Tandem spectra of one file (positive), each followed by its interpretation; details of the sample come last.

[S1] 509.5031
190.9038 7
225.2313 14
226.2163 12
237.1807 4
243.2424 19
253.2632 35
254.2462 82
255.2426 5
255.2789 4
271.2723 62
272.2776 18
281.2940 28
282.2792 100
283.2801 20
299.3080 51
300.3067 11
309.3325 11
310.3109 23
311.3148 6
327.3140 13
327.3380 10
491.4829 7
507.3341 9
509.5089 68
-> Formula candidates: C32H65N2O2+ (score 0.35, explains 65%). Observed at 559 s.

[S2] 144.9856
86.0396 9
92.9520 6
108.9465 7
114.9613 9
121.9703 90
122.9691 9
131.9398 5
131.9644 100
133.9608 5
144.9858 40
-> Reads as inorganic or metal-containing ion. A better scan would help confirm this. Observed at 564 s.

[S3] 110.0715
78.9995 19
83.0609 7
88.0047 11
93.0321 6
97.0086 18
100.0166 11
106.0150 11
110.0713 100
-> Likely formula C5H7N3 ([M+H]+, ion C5H8N3+). Observed at 550 s.

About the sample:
Organism listed for the study: Homo sapiens
Mass spectrometer: maXis
Sample metadata: setting: anaerobic; strain: Lachnospiraceae sp. 2 1 58FAA; material: culture supernatant; extract: SPE, 100% methanol elution; medium: reinforced clostridial medium; method: C18 reverse phase, positive ESI, maXis Impact HD
Study: HMP cultures full set
